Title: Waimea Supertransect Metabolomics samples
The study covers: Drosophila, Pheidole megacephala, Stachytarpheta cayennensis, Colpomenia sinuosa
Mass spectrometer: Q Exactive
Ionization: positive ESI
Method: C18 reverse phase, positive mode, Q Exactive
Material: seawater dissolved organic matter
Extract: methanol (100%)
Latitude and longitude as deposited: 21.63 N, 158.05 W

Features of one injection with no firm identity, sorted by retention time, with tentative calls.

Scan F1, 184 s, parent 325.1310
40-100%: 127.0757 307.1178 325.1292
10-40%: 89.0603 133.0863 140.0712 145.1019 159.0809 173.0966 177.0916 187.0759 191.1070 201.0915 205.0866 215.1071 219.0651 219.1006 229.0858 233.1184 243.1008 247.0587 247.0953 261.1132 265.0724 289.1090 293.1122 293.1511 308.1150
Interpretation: Likely calcium adduct ion: CaC13H26O5Na+. Estimated probability 0.60.

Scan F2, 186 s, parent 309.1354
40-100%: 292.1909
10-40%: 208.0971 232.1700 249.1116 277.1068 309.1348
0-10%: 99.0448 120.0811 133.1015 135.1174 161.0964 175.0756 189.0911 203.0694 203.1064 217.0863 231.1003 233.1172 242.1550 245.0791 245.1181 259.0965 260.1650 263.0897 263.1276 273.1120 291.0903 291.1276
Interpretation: Best ion formula, uncertain: C16H21O6+. Much of the strong signal is not assigned to this ion.

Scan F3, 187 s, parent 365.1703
40-100%: 150.0553 [C8H8NO2+] 297.1237 [C17H17N2O3+ (loss of CH8O3)]
10-40%: 120.0813 [C8H10N+] 168.0658 [C8H10NO3+] 186.0917 [C12H12NO+] 269.1292 [C16H17N2O2+ (loss of C2H8O4)] 315.1337 [C17H19N2O4+ (loss of CH6O2)] 329.1472 347.1581 365.1657
0-10%: 96.0451 [C5H6NO+] 132.0813 [C9H10N+] 159.0809 171.0811 182.0814 [C9H12NO3+] 189.0914 [C12H13O2+] 200.0921 [C9H14NO4+] 211.0763 213.0919 [C14H13O2+] 227.1076 [C15H15O2+] 229.0858 [C14H13O3+] 231.1021 [C14H15O3+] 241.1224 [C16H17O2+] 273.1161 301.1125 333.1085 333.1430 347.1180
Interpretation: Best ion formula, uncertain: C18H25N2O6+. Estimated probability 0.76.

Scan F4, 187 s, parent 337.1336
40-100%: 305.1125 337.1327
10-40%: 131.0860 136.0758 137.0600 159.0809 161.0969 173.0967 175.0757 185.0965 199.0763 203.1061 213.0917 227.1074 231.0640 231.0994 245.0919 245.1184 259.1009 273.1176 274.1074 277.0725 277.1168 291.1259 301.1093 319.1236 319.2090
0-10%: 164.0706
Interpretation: Mass differences fit H2O to 319.1236, CH2O2 + H2O to 273.1176. By mass alone: 131.0860 C10H11+.

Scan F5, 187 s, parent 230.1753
40-100%: 174.1127 [C8H16NO3+ from *OC(=O)N1CCCCC1CCO]
10-40%: 112.1125 [C7H14N+] 130.1229 [C7H16NO+ from *N1CCCCC1CCO] 230.1752 [C12H24NO3+ (precursor)]
0-10%: 84.0814
Interpretation: Likely Icaridin, CCC(C)OC(=O)N1CCCCC1CCO (C12H23NO3, [M+H]+). Likely class: Piperidines. Estimated probability 0.81.
Candidates for C12H23NO3 [M+H]+, with the chance of each: 0.81 Icaridin, CCC(C)OC(=O)N1CCCCC1CCO; 0.19 something else

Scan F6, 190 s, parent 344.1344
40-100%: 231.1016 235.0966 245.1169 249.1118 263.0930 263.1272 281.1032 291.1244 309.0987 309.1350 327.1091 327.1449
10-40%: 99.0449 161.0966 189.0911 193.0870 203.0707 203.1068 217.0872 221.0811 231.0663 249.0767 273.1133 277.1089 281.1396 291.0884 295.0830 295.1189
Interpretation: Reads as metal adduct ion. Estimated probability 0.56.

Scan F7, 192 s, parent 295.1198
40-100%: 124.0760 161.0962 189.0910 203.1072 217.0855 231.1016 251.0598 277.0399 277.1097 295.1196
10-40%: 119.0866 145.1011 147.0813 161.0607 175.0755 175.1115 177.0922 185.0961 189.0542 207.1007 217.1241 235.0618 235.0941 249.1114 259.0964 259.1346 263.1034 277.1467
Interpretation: Likely calcium adduct ion: CaC12H24O4Na+. Estimated probability 0.55.

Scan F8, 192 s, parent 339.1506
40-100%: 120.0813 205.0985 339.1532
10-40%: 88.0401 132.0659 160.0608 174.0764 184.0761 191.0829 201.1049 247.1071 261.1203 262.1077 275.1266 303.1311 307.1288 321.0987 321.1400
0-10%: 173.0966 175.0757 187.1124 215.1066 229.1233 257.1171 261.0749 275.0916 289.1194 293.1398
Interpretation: Mass differences fit H2O to 321.1400, 2 H2O to 303.1311. By mass alone: 132.0659 C5H10NO3+, 120.0813 C8H10N+, 88.0401 C3H6NO2+. Often a marker: 120.0813 (phenylalanine immonium); isomers are possible.

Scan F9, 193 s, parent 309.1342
40-100%: 192.1022 309.1342 [C16H21O6+ (precursor)]
10-40%: 121.0653 [C8H9O+] 157.1014 [C12H13+] 161.0959 [C11H13O+] 175.0757 [C11H11O2+] 175.1116 [C12H15O+] 185.0960 [C13H13O+] 189.0908 [C12H13O2+] 203.0707 [C12H11O3+] 203.1066 [C13H15O2+] 204.1021 213.0920 [C14H13O2+ (loss of C2H8O4)] 217.0847 217.1221 [C14H17O2+ (loss of C2H4O4)] 231.0641 231.1001 234.0873 245.0803 245.1170 [C15H17O3+ (loss of CH2O2 + H2O)] 249.0743 249.1144 [C14H17O4+ (loss of C2H4O2)] 249.1680 263.1268 273.1131 [C16H17O4+ (loss of 2 H2O)] 277.1187 291.0885 291.1247 [C16H19O5+ (loss of H2O)]
Interpretation: Ion C16H21O6+, likely [M+H]+ of C16H20O6; structure open. Estimated probability 0.92.
Candidates for C16H20O6 [M+H]+, with the chance of each: 0.12 Cornexistin, CC=C1CC2=C(C(=O)OC2=O)C(CCC)C(O)C(=O)CC1O; 0.88 something else

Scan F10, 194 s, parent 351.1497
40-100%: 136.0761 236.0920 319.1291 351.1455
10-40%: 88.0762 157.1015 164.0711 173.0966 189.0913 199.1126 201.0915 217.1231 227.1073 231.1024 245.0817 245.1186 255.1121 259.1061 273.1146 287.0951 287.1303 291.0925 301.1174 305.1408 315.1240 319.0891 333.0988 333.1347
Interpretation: Likely calcium adduct ion: CaC18H26NO2Na+. Estimated probability 0.53.

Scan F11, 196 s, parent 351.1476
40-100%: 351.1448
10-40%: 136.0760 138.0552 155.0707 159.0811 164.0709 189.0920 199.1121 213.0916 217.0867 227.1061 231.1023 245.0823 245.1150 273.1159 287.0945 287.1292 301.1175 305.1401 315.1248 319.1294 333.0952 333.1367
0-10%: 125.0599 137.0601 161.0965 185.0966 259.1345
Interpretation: No confident match or formula.

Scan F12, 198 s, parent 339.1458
40-100%: 215.1068 [C14H15O2+] 261.1125 [C15H17O4+ (loss of C2H6O3)] 275.1287 [C16H19O4+ (loss of CH2O2 + H2O)] 321.1319 339.1441 [C17H23O7+ (precursor)]
10-40%: 109.0653 [C7H9O+] 159.0807 [C11H11O+] 159.1173 [C12H15+] 163.0761 [C10H11O2+] 173.0963 [C12H13O+] 177.0918 [C11H13O2+] 187.0757 [C12H11O2+] 187.1115 189.0906 191.0708 [C11H11O3+] 201.0905 219.0652 [C12H11O4+] 219.1011 229.1221 [C15H17O2+] 233.0797 233.1164 243.1023 [C15H15O3+ (loss of C2H8O4)] 247.0946 261.0768 [C14H13O5+ (loss of C3H10O2)] 293.1034 [C15H17O6+ (loss of C2H6O)] 303.1242 [C17H19O5+ (loss of 2 H2O)] 307.1287 321.0925
Interpretation: Ion C17H23O7+, likely [M+H]+ of C17H22O7; structure open. Estimated probability 0.94.

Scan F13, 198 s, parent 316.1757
40-100%: 263.1285 [C15H19O4+ (loss of 2 H2O + NH3)] 281.1388 [C15H21O5+ (loss of H2O + NH3)] 299.1485
10-40%: 97.0653 [C6H9O+] 109.0653 [C7H9O+] 113.0600 [C6H9O2+] 123.0805 [C8H11O+] 165.0912 [C10H13O2+] 167.0704 [C9H11O3+] 175.0759 175.1118 [C12H15O+] 177.0912 193.0864 193.1226 [C12H17O2+] 203.0703 [C12H11O3+] 203.1063 207.1017 [C12H15O3+] 217.1225 [C14H17O2+ (loss of CH9NO4)] 221.0819 [C12H13O4+ (loss of C3H13NO2)] 221.1171 [C13H17O3+ (loss of C2H9NO3)] 235.0970 [C13H15O4+ (loss of C2H11NO2)] 235.1334 [C14H19O3+ (loss of CH7NO3)] 239.0920 [C12H15O5+ (loss of C3H11NO)] 245.1173 [C15H17O3+ (loss of H9NO3)] 253.1080 [C13H17O5+ (loss of C2H9NO)] 263.0923 281.1029 299.1134
Interpretation: Ion C15H26NO6+, likely [M+NH4]+ of C15H22O6; structure open. Estimated probability 0.96.

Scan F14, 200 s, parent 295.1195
40-100%: 161.0964 [C11H13O+] 175.0753 [C11H11O2+] 189.0910 [C12H13O2+] 203.1068 [C13H15O2+ (loss of C2H4O4)] 217.0855 231.1015 [C14H15O3+ (loss of CH2O2 + H2O)] 235.0952 249.1123 [C14H17O4+ (loss of CH2O2)] 263.1036 277.1084 [C15H17O5+ (loss of H2O)] 295.1188 [C15H19O6+ (precursor)]
10-40%: 117.0553 [C5H9O3+] 133.1017 [C10H13+] 145.1015 [C11H13+] 147.0806 [C10H11O+] 151.0752 [C9H11O2+] 167.0935 171.1169 [C13H15+] 175.1119 [C12H15O+] 187.1121 [C13H15O+] 189.1277 [C13H17O+] 207.1014 [C12H15O3+ (loss of C3H4O3)] 217.1213 231.1375 235.0589 259.0976 [C15H15O4+ (loss of 2 H2O)] 259.1320 277.1452
Interpretation: Best ion formula, uncertain: C15H19O6+. Estimated probability 0.79.

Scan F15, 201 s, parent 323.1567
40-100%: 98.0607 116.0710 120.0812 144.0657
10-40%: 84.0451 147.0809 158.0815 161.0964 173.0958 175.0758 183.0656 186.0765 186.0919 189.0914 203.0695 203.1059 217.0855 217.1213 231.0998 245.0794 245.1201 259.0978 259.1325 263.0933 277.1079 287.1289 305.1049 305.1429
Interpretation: By mass alone: 144.0657 C6H10NO3+, 120.0812 C8H10N+, 116.0710 C5H10NO2+, 98.0607 C5H8NO+, 84.0451 C4H6NO+. Often a marker: 120.0812 (phenylalanine immonium), 84.0451 (glutamate or glutamine fragment); isomers are possible. Ranked ion formulas (unconfirmed): C11H23N4O7+, score 0.23.

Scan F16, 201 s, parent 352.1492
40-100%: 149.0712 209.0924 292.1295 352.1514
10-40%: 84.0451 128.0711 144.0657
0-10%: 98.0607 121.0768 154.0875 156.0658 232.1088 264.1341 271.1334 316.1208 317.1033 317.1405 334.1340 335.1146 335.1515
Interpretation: Mass differences fit C2H4O2 to 292.1295, C8H13NO5 to 149.0712. By mass alone: 144.0657 C6H10NO3+, 98.0607 C5H8NO+, 84.0451 C4H6NO+. Often a marker: 84.0451 (glutamate or glutamine fragment); isomers are possible.

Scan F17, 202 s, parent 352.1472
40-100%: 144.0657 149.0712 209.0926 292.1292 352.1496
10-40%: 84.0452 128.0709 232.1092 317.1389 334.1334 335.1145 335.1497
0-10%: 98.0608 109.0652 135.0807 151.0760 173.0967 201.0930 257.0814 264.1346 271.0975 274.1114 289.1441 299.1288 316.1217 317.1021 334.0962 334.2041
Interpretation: Ranked ion formulas (unconfirmed): C17H20F2N3O3+, score 0.54. The first would be C17H19F2N3O3 as [M+H]+. If C17H20F2N3O3+: peaks explained: 264.1346 C13H18N3O3+, 209.0926 C10H13N2O3+, 173.0967 C12H13O+, 149.0712 C8H9N2O+, 144.0657 C6H10NO3+, 135.0807 C9H11O+, 128.0709 C6H10NO2+, 109.0652 C7H9O+, 98.0608 C5H8NO+, 84.0452 C4H6NO+.

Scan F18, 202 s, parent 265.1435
40-100%: 145.1014 [C11H13+] 159.0808 [C11H11O+] 205.0855 205.1226 [C13H17O2+ (loss of C2H4O2)] 219.1009 247.1320 265.1455 [C15H21O4+ (precursor)]
10-40%: 105.0704 [C8H9+] 119.0858 [C9H11+] 135.0806 [C9H11O+] 147.0805 [C10H11O+] 149.0966 [C10H13O+] 159.1168 [C12H15+] 161.0961 [C11H13O+] 163.0751 [C10H11O2+] 173.0961 [C12H13O+ (loss of C3H8O3)] 175.0752 [C11H11O2+ (loss of C4H10O2)] 177.0914 [C11H13O2+ (loss of C4H8O2)] 187.1117 [C13H15O+ (loss of C2H6O3)] 191.0699 191.1065 [C12H15O2+ (loss of C3H6O2)] 193.0859 [C11H13O3+ (loss of C4H8O)] 201.0910 [C13H13O2+ (loss of C2H8O2)] 201.1275 [C14H17O+ (loss of CH2O2 + H2O)] 205.0495 219.1364 229.1224 [C15H17O2+ (loss of 2 H2O)] 247.0955
Interpretation: The ion is C15H21O4+. Estimated probability 1.00.

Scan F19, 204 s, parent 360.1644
40-100%: 169.1339 325.1288 [C16H21O7+ (loss of H2O + NH3)]
10-40%: 98.0970 99.0446 [C5H7O2+] 161.0962 [C11H13O+] 163.0759 [C10H11O2+] 173.0963 [C12H13O+] 177.0914 [C11H13O2+] 191.1069 [C12H15O2+] 205.0865 219.1022 [C13H15O3+] 233.0808 [C13H13O4+] 237.1127 [C13H17O4+] 247.0964 [C14H15O4+] 261.1130 [C15H17O4+ (loss of CH9NO4)] 265.1078 [C14H17O5+ (loss of C2H9NO3)] 275.0923 [C15H15O5+ (loss of CH11NO3)] 279.0878 [C14H15O6+ (loss of C2H11NO2)] 279.1232 [C15H19O5+ (loss of CH7NO3)] 293.1027 [C15H17O6+ (loss of CH9NO2)] 297.0972 [C14H17O7+ (loss of C2H9NO)] 297.1339 [C15H21O6+ (loss of CH5NO2)] 307.1175 [C16H19O6+ (loss of 2 H2O + NH3)] 307.1549 311.1136 [C15H19O7+ (loss of CH7NO)] 325.0925 325.1653 343.1392 [C16H23O8+ (loss of NH3)]
Interpretation: Ion C16H26NO8+, likely [M+NH4]+ of C16H22O8; structure open. Estimated probability 0.93.
